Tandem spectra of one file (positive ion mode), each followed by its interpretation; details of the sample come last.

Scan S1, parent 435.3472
strong (>30%): 133.0982 179.1053 [C11H15O2+] 417.3724
medium (5-30%): 91.0534 [C7H7+] 93.0680 107.0849 [C8H11+] 119.0855 [C9H11+] 161.0971 [C11H13O+] 417.3886 435.3521
Result: Ion C27H47O4+, likely [M+H]+ of C27H46O4; structure open. Estimated probability 0.72. Retention 583 s.
Possible structures for C27H46O4 [M+H]+ (probability): 0.35 3-O-palmitoylloliolide, CCCCCCCCCCCCCCCC(=O)OC1CC(C)(C)C2=CC(=O)OC2(C)C1; 0.65 other

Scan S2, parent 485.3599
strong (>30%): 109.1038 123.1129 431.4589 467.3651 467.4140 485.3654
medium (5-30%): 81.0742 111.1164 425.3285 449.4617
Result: Low-mass fragments fit 111.1164 C8H15+. Retention 583 s.

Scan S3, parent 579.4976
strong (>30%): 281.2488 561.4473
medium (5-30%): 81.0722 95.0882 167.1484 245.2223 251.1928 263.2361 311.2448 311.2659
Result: No annotation. Retention 583 s.

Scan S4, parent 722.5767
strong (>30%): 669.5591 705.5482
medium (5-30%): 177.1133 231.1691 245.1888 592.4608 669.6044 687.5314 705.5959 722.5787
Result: Losses from the precursor: NH3 to 705.5482. Retention 584 s.

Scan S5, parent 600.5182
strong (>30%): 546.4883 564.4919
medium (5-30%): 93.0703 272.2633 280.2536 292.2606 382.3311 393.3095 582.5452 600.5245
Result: Losses from the precursor: 3 H2O to 546.4883. Low-mass fragments fit 93.0703 C7H9+. Retention 585 s.

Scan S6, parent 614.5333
strong (>30%): 579.4958 [C36H67O5+ (loss of H2O + NH3)]
medium (5-30%): 281.2469 [C18H33O2+] 561.4775 596.5209 [C36H70NO5+ (loss of H2O)]
weak (<5%): 203.1847 263.2338 407.3643 426.3694 578.5356 578.5567
Result: Best ion formula, uncertain: C36H72NO6+. Estimated probability 0.60. Retention 585 s.

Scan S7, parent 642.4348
strong (>30%): 105.0705 [C8H9+] 625.4103 [C38H57O7+ (loss of NH3)]
medium (5-30%): 129.0550 [C6H9O3+] 385.2916 [C22H41O5+] 505.3480 [C30H49O6+ (loss of C8H11NO)] 519.3352 [C30H47O7+ (loss of C8H13N)] 579.5036 589.4788 607.4778 624.5507
Result: Best ion formula, uncertain: C38H60NO7+. Estimated probability 0.51. Retention 585 s.
Possible structures for C38H56O7 [M+NH4]+ (probability): 0.10 CCCCCCCCCCCCCCCC(=O)OCC(O)C1OC(c2ccc(C)cc2)OC2COC(c3ccc(C)cc3)OC21 (in silico); 0.90 other

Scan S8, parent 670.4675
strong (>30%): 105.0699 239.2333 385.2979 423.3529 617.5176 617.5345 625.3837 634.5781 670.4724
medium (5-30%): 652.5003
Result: Best ion formula, uncertain: C40H64NO7+. A better scan would help confirm this. Retention 585 s.

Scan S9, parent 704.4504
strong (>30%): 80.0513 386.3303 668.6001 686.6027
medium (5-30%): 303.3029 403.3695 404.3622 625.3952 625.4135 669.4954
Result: Best ion formula, uncertain: C36H67NO10P+. Retention 585 s.

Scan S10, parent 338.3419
strong (>30%): 69.0714 81.0707 [C6H9+] 83.0861 [C6H11+] 93.0704 [C7H9+] 95.0858 [C7H11+] 97.1012 [C7H13+] 135.1160 [C10H15+] 303.3024 [C22H39+ (loss of H2O + NH3)] 321.3118 338.3385 [C22H44NO+ (precursor)]
Result: Tentatively the lipid FA 22:1 amide (C22H43NO, [M+H]+). Estimated probability 0.58. Retention 586 s.

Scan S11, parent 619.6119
strong (>30%): 282.2799 [C18H36NO+] 338.3408 [C22H44NO+]
medium (5-30%): 69.0723 97.1008 [C7H13+] 114.0922 [C6H12NO+] 149.1329 [C11H17+] 247.2436 [C18H31+] 265.2512 [C18H33O+] 303.3028 321.3129 [C22H41O+]
Result: Ion C40H79N2O2+, likely [M+H]+ of C40H78N2O2; structure open. Estimated probability 0.74. Retention 586 s.

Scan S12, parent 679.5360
strong (>30%): 231.1695 [C11H23N2O3+] 338.3385 [C22H44NO+] 421.3755 449.3718 679.5354 [C38H71N4O6+ (precursor)]
medium (5-30%): 86.0975 [C5H12N+] 303.3041 [C22H39+] 321.3161 [C22H41O+] 467.3833 566.4547
Result: Ion C38H71N4O6+, likely [M+H]+ of C38H70N4O6; structure open. Estimated probability 0.75. Retention 586 s.

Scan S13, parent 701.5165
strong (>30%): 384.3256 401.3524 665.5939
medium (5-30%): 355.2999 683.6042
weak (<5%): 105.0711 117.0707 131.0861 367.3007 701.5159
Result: The ion is C38H70N4NaO6+. This ion alone may not settle the call. Much of the strong signal is not assigned to this ion. Retention 586 s.

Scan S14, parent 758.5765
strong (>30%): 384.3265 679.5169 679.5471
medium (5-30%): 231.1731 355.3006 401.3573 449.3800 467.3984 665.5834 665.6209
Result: Unassigned. Retention 586 s.

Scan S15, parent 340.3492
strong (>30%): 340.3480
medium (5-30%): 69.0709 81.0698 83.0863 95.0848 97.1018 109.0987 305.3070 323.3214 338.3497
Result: Losses from the precursor: NH3 to 323.3214. Low-mass fragments fit 97.1018 C7H13+, 83.0863 C6H11+, 81.0698 C6H9+, 69.0709 C5H9+. Retention 586 s.

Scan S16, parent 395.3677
strong (>30%): 81.0713 [C6H9+] 95.0858 [C7H11+] 121.0656 145.1013 [C11H13+] 395.3654 [C29H47+ (precursor)]
medium (5-30%): 109.1027 119.0874 133.1009 [C10H13+] 147.1169 [C11H15+] 159.1175 [C12H15+]
Result: Ion C29H47+, likely [M+H-2H2O]+ of C29H50O2; structure open. Class: Steroids and steroid derivatives. Estimated probability 0.82. Retention 586 s.

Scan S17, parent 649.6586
strong (>30%): 312.3250 [C20H42NO+] 338.3406 [C22H44NO+]
medium (5-30%): 303.3042 [C22H39+] 321.3150 [C22H41O+]
weak (<5%): 83.0867 95.0865 97.1019 135.1172 149.1322 649.6544 [C42H85N2O2+ (precursor)]
Result: Best ion formula, uncertain: C42H85N2O2+. Estimated probability 0.62. Retention 588 s.

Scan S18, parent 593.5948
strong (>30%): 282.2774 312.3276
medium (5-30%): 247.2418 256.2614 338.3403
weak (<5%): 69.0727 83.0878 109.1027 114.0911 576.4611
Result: Ranked ion formulas (unconfirmed): C38H77N2O2+ (67% of fragment height). Retention 589 s.

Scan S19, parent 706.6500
strong (>30%): 312.3270 [C20H42NO+] 395.3336 [C28H43O+]
medium (5-30%): 121.0637 [C8H9O+] 121.1049 395.1864 688.5463
weak (<5%): 338.3361 653.4384 653.5168 671.5181
Result: Best ion formula, uncertain: C48H84NO2+. Estimated probability 0.84. Retention 589 s.

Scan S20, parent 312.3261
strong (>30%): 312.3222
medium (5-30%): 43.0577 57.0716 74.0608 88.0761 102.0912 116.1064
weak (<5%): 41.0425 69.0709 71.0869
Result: Low-mass fragments fit 88.0761 C4H10NO+, 74.0608 C3H8NO+, 71.0869 C5H11+, 69.0709 C5H9+. Retention 590 s.

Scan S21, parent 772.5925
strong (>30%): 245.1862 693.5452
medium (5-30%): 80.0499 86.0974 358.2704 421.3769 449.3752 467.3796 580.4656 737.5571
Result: Low-mass fragments fit 86.0974 C5H12N+, 80.0499 C5H6N+. Retention 590 s.

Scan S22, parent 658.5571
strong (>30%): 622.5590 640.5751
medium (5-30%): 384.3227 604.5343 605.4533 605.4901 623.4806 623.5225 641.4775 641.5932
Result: Losses from the precursor: H2O + NH3 to 623.5225. Retention 591 s.

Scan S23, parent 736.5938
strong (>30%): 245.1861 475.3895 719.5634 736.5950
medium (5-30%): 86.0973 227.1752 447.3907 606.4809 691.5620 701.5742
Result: Losses from the precursor: NH3 to 719.5634. Low-mass fragments fit 86.0973 C5H12N+. Retention 591 s.

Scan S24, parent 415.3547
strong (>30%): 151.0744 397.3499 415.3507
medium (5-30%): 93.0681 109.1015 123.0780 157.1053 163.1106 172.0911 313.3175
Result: Ranked ion formulas (unconfirmed): C28H47O2+ (38% of fragment height). Low-mass fragments fit 109.1015 C8H13+. Retention 591 s.

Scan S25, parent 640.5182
strong (>30%): 293.2109 [C18H29O3+] 312.3260 [C20H42NO+] 587.4611 605.4614
medium (5-30%): 275.1949 313.2732 [C19H37O3+] 367.2473 [C21H35O5+] 605.4958 605.5264 623.4160
Result: Best ion formula, uncertain: C37H70NO7+. Estimated probability 0.58. Retention 591 s.

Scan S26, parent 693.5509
strong (>30%): 86.0979 245.1861 [C12H25N2O3+] 421.3777 449.3719 580.4665 [C33H62N3O5+ (loss of C6H11NO)] 693.5506 [C39H73N4O6+ (precursor)]
medium (5-30%): 199.1799 [C11H23N2O+] 227.1743 [C12H23N2O2+] 467.3790 [C22H51N4O6+] 665.5439
Result: Best ion formula, uncertain: C39H73N4O6+. Estimated probability 0.68. Retention 591 s.

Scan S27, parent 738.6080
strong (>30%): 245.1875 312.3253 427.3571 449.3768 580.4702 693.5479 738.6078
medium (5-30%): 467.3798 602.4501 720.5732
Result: Losses from the precursor: C2H7N to 693.5479. Retention 591 s.

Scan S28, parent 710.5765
strong (>30%): 245.1861 [C12H25N2O3+] 449.3745 [C27H49N2O3+] 580.4693 693.5486 [C39H73N4O6+ (loss of NH3)]
medium (5-30%): 86.0977 [C5H12N+] 227.1744 [C12H23N2O2+] 358.2708 421.3772 467.3850 [C27H51N2O4+] 665.5639
Result: Best ion formula, uncertain: C39H76N5O6+. Estimated probability 0.65. Retention 592 s.

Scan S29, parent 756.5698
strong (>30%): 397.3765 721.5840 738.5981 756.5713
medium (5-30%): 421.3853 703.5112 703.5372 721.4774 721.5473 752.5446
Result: Best ion formula, uncertain: C46H78NO7+. A better scan would help confirm this. Retention 592 s.

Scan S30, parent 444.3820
strong (>30%): 409.3394 427.3595 [C29H47O2+ (loss of NH3)]
medium (5-30%): 71.0840 [C5H11+] 81.0702 [C6H9+] 83.0859 [C6H11+] 95.0860 [C7H11+] 133.1012 [C10H13+] 157.1036
weak (<5%): 69.0713 215.1413
Result: Best ion formula, uncertain: C29H50NO2+. This ion alone may not settle the call. Estimated probability 0.72. Retention 593 s.

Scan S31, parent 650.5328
strong (>30%): 615.4932 [C39H67O5+ (loss of H2O + NH3)]
medium (5-30%): 243.2113 [C18H27+] 261.2213 [C18H29O+] 312.3226 335.2589 [C21H35O3+] 337.2741 [C21H37O3+] 338.3388 [C22H44NO+] 427.3507 597.4874 [C39H65O4+ (loss of 2 H2O + NH3)] 616.4830
Result: Ion C39H72NO6+, likely [M+NH4]+ of C39H68O6; structure open. Class: Glycerolipids. Estimated probability 0.84. Retention 593 s.

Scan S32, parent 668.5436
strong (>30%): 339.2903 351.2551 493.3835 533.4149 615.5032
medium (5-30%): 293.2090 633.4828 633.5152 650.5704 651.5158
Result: Best ion formula, uncertain: C39H74NO7+. This ion alone may not settle the call. Retention 593 s.

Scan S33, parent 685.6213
strong (>30%): 386.3398 [C26H44NO+] 667.6088 [C44H79N2O2+ (loss of H2O)]
medium (5-30%): 384.3252 [C26H42NO+] 401.3552 [C26H45N2O+] 403.3702 [C26H47N2O+] 685.6148
weak (<5%): 105.0702 355.2995 [C25H39O+] 385.3491 649.6177
Result: Ion C44H81N2O3+, likely [M+H]+ of C44H80N2O3; structure open. Class: Fatty Acyls. Estimated probability 0.87. Retention 593 s.
Possible structures for C44H80N2O3 [M+H]+ (probability): 0.23 CCCCCCCCCCCCCCCCCC(=O)NCc1cccc(CNC(=O)CCCCCCCCCCC(O)CCCCCC)c1; 0.03 CCCCCCCCCCCCCCCCCC(=O)NCc1cccc(CNC(=O)CCCCCCCCCCCCCCCCCO)c1 (in silico); 0.74 other

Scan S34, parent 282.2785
strong (>30%): 55.0565 69.0717 83.0866 [C6H11+ (loss of C12H25NO)] 95.0864 [C7H11+ (loss of C11H25NO)] 97.1013 [C7H13+ (loss of C11H23NO)] 247.2417 [C18H31+ (loss of H2O + NH3)] 265.2549 [C18H33O+ (loss of NH3)] 282.2779 [C18H36NO+ (precursor)]
medium (5-30%): 93.0713 [C7H9+ (loss of C11H27NO)] 135.1169 [C10H15+ (loss of C8H21NO)]
Result: The ion is C18H36NO+. Estimated probability 0.99. Retention 594 s.

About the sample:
Source given for the study: unidentified soil organisms
Mass spectrometer: TripleTOF 5600
Sample: method: positive mode, TripleTOF 5600; material: soil
Data set: Nitrogen deposition soil samples
